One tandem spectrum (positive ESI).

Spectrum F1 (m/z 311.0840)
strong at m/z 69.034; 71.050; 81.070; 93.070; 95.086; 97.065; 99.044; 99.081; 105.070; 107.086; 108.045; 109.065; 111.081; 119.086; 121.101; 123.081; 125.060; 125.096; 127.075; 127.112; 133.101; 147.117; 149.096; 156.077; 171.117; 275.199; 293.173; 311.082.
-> [M+H]+ of C12H14N4O4S; probably Sulfadimethoxine, COc1cc(NS(=O)(=O)c2ccc(N)cc2)nc(OC)n1 or a near isomer. This scan alone may not settle the call. Observed at 3.7 min.
Fragment ions: 311.082 C12H15N4O4S+ precursor; 156.077 C6H10N3O2+; 149.096 C10H13O+; 133.101 C10H13+; 127.075 C7H11O2+; 125.096 C8H13O+; 125.060 C7H9O2+; 123.081 C8H11O+; 121.101 C9H13+; 119.086 C9H11+; 111.081 C7H11O+; 109.065 C7H9O+; 108.045 C6H6NO+; 107.086 C8H11+; 105.070 C8H9+; 99.081 C6H11O+; 99.044 C5H7O2+; 97.065 C6H9O+; 95.086 C7H11+; 93.070 C7H9+; 81.070 C6H9+; 71.050 C4H7O+; 69.034 C4H5O+
Candidates for C12H14N4O4S [M+H]+, with the chance of each: Sulfadimethoxine, COc1cc(NS(=O)(=O)c2ccc(N)cc2)nc(OC)n1 (0.35); Sulfadoxine, COc1ncnc(NS(=O)(=O)c2ccc(N)cc2)c1OC (0.07); sulphamoprine, COc1cc(OC)nc(NS(=O)(=O)c2ccc(N)cc2)n1 (0.05); other (0.53)

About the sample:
Source given for the study: chemicals
Instrument: Q Exactive Plus
Material: hydroxybupropion
Dose: 0.0001 uM
Setting: Metal surface
Time: 45 min
Data set: Swabbing Project Massive Documents data
Accession: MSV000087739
